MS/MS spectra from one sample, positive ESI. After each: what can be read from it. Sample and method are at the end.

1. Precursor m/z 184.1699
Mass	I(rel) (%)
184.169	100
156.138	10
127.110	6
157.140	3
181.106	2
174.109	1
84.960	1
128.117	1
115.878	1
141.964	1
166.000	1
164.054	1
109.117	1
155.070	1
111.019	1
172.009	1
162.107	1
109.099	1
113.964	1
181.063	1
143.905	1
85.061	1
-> Tentative composition C11H22NO+. Retention 3.4 min.

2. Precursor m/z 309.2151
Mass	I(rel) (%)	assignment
309.215	100	C15H30N2NaO3+ (precursor)
251.209	34	C13H28N2NaO+ from *[N+](C)(C)CCCNC(=O)CCCCCCC
184.168	20	C11H22NO+ from *CCCNC(=O)CCCCCCC
126.052	17	C4H9NNaO2+ loss of C11H21NO
206.152	14	C11H21NNaO+ loss of C4H9NO2
240.929	4
181.089	4
127.115	4
205.078	4
208.147	4
105.029	4	C2H5N2O3+
181.989	4
187.102	3
224.159	3
109.098	3
211.210	3
289.882	3
207.147	3
221.070	3
180.072	3
252.214	3
271.329	3
-> [M+Na]+ of C15H30N2O3, probably carboxymethyl-dimethyl-[3-(octanoylamino)propyl]azanium, CCCCCCCC(=O)NCCC[N+](C)(C)CC(=O)[O-]. Retention 3.4 min.
Structure candidates for C15H30N2O3 [M+Na]+, most likely first: carboxymethyl-dimethyl-[3-(octanoylamino)propyl]azanium, CCCCCCCC(=O)NCCC[N+](C)(C)CC(=O)[O-], p=73%; not listed, p=27%

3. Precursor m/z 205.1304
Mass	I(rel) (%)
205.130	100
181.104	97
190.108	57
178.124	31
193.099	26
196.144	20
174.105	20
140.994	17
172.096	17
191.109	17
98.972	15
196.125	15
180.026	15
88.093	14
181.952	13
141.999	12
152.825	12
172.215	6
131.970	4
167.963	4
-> Tentative composition C10H18N2NaO+. This scan alone may not settle the call. Some main peaks are unassigned, so the spectrum may be mixed. Retention 3.4 min.

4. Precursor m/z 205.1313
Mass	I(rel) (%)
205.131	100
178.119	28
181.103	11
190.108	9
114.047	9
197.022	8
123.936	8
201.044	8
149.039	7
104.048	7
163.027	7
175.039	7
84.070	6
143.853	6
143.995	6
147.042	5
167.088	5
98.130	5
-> Tentative composition C10H18N2NaO+. This scan alone may not settle the call. Retention 3.4 min.

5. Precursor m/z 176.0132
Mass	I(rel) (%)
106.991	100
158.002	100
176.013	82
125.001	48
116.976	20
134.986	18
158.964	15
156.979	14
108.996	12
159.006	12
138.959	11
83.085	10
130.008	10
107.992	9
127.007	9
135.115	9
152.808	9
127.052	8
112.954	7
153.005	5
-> Losses from the precursor: H2O to 158.002. Formula candidates: C4H6N3O3S+ (48% of fragment height). Top candidate: [M+H]+ of C4H5N3O3S. Assuming C4H6N3O3S+: assigned ions: 158.002 C4H4N3O2S+, 134.986 C2H3N2O3S+, 116.976 C2HN2O2S+. Retention 3.4 min.

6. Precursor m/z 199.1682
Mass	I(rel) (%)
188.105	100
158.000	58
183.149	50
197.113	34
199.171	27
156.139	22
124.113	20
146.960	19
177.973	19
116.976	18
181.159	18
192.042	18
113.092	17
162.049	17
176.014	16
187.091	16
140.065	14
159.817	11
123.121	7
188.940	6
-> Tentative composition C12H23O2+. This spectrum alone may not be enough to confirm it. Some main peaks are unassigned, so the spectrum may be mixed. Retention 3.4 min.

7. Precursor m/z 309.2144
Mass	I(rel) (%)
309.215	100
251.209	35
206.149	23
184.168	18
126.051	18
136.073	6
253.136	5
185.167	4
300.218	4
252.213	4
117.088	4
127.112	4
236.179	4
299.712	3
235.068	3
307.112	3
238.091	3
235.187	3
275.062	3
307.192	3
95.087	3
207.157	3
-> The ion is C15H30N2NaO3+. This ion alone may not settle the call. Retention 3.4 min.

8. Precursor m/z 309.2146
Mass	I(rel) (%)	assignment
309.215	100	C15H30N2NaO3+ (precursor)
206.152	25	C11H21NNaO+ loss of C4H9NO2
251.209	24	C13H28N2NaO+ loss of C2H2O2
184.168	20	C11H22NO+ loss of C4H8NNaO2
126.054	17	C6H8NO2+ loss of C9H22NNaO
185.173	12
251.240	7
144.065	7	C6H10NO3+ loss of C9H20NNa
128.075	6
180.886	6
207.153	6
267.147	6
304.189	6
225.159	6
134.107	6
252.208	6
179.074	6
123.066	5
161.058	5
150.070	5
215.178	5
259.172	5
-> [M+Na]+ of C15H30N2O3; best candidate, uncertain: carboxymethyl-dimethyl-[3-(octanoylamino)propyl]azanium, CCCCCCCC(=O)NCCC[N+](C)(C)CC(=O)[O-]. Class: Carboxylic acids and derivatives. This scan alone may not settle the call. Retention 3.5 min.
Structure candidates for C15H30N2O3 [M+Na]+, most likely first: carboxymethyl-dimethyl-[3-(octanoylamino)propyl]azanium, CCCCCCCC(=O)NCCC[N+](C)(C)CC(=O)[O-], p=61%; not listed, p=39%

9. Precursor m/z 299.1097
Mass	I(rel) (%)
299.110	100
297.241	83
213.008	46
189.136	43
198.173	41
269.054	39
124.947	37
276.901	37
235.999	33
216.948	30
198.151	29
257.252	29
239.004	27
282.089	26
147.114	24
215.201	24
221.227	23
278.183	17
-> Tentative composition C12H20NaO7+. This ion alone may not settle the call. Some main peaks are unassigned, so the spectrum may be mixed. Retention 3.6 min.

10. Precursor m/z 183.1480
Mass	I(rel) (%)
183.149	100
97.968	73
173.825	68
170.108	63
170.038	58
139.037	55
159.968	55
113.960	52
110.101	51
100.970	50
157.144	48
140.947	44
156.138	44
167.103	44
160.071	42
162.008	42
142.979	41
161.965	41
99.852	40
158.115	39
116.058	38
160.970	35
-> Tentative composition C10H19N2O+. This scan alone may not settle the call. Some main peaks are unassigned, so the spectrum may be mixed. Retention 3.6 min.

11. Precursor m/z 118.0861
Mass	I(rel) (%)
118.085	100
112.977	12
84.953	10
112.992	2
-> Tentative composition C5H12NO2+. Retention 3.7 min.

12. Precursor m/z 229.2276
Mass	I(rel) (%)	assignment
229.227	100	C13H29N2O+ (precursor)
184.169	69	C11H22NO+ loss of C2H7N
185.172	14
219.071	7
211.791	6
186.130	6
151.037	6
205.015	5
105.029	5
175.858	5
184.069	5
127.110	5	C8H15O+ loss of C5H14N2
157.049	5
199.070	4
95.084	4
196.119	4
211.204	4
103.121	4
178.132	4
155.139	3
186.955	3
154.131	3
-> Tentative composition C13H29N2O+. This spectrum alone may not be enough to confirm it. Retention 3.7 min.
Structure candidates for C13H28N2O [M+H]+, most likely first: N-[3-(dimethylamino)propyl]octanamide, CCCCCCCC(=O)NCCCN(C)C, p=55%; not listed, p=45%

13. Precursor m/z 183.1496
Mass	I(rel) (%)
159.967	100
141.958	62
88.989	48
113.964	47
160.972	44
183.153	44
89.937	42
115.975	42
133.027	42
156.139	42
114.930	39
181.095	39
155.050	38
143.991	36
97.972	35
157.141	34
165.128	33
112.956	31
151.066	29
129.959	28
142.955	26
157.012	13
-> Tentative composition C10H19N2O+. This spectrum alone may not be enough to confirm it. Some main peaks are unassigned, so the spectrum may be mixed. Retention 3.8 min.

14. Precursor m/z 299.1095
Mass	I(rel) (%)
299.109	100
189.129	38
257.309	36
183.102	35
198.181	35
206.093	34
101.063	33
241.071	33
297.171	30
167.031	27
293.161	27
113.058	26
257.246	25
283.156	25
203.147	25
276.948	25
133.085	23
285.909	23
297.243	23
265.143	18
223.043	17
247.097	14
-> Tentative composition C12H20NaO7+. This scan alone may not settle the call. Retention 3.8 min.

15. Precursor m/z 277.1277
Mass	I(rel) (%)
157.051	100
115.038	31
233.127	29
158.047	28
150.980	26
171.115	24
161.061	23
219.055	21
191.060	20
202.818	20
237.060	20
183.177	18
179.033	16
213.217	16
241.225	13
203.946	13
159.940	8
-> Tentative composition C12H21O7+. Retention 3.8 min.

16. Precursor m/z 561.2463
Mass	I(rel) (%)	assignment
275.092	100	C15H15O5+
148.988	52
276.099	18
543.163	18
527.194	13
308.960	12
451.046	11
435.069	10
271.143	9
433.031	8
149.987	8
327.081	8	C16H16NaO6+
272.148	8
277.101	8
528.200	8
292.114	7
543.555	7
290.947	7
550.031	7
313.080	7	C19H14NaO3+
328.090	7
434.038	7
-> Tentative composition C31H38NaO8+. Retention 3.9 min.

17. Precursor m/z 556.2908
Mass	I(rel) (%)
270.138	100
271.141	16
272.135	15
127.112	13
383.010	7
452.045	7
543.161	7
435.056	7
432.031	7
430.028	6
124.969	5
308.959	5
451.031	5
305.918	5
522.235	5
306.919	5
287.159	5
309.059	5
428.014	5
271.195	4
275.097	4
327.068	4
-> Formula candidates: C31H42NO8+ (43% of fragment height); C26H47NNaO8S+ (51% of fragment height). Retention 3.9 min.

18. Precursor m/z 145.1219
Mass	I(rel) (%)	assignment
145.122	100	C8H17O2+ (precursor)
103.075	21	C5H11O2+ loss of C3H6
89.060	17
127.011	17
103.054	17
-> Likely formula C8H16O2 ([M+H]+, ion C8H17O2+). Retention 3.9 min.
Structure candidates for C8H16O2 [M+H]+, most likely first: octanoate, CCCCCCCC(=O)O, p=30%; Methyl heptanoate, CCCCCCC(=O)OC, p=16%; not listed, p=54%

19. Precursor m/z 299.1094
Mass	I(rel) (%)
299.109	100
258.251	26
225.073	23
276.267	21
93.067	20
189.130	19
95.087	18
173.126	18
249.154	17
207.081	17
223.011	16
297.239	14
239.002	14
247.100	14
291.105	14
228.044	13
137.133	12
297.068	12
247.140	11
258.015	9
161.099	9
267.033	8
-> Tentative composition C12H20NaO7+. This scan alone may not settle the call. Some main peaks are unassigned, so the spectrum may be mixed. Retention 4.1 min.

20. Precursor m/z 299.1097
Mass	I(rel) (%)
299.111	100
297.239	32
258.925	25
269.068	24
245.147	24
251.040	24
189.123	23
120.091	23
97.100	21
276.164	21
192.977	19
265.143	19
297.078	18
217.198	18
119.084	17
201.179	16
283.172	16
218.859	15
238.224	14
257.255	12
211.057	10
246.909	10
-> Tentative composition C12H20NaO7+. This scan alone may not settle the call. Some main peaks are unassigned, so the spectrum may be mixed. Retention 4.1 min.

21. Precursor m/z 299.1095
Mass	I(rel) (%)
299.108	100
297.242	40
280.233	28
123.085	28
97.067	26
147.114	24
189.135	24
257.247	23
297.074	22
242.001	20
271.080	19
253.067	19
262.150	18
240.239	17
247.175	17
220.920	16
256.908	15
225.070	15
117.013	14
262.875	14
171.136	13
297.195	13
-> The ion is C12H20NaO7+. This ion alone may not settle the call. Some main peaks are unassigned, so the spectrum may be mixed. Retention 4.1 min.

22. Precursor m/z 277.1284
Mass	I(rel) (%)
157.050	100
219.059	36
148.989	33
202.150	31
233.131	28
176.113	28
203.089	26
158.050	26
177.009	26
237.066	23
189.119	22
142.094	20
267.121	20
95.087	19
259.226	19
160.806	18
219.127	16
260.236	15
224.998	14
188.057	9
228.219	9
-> Triethyl citrate, CCOC(=O)CC(O)(CC(=O)OCC)C(=O)OCC or a close isomer (C12H20O7, [M+H]+). Some main peaks are unassigned, so the spectrum may be mixed. Retention 4.1 min.

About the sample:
Source given for the study: Homo sapiens
Instrument: maXis
Material: personal beauty product
Method: UPLC-Q-TOF maXis positive mode
Data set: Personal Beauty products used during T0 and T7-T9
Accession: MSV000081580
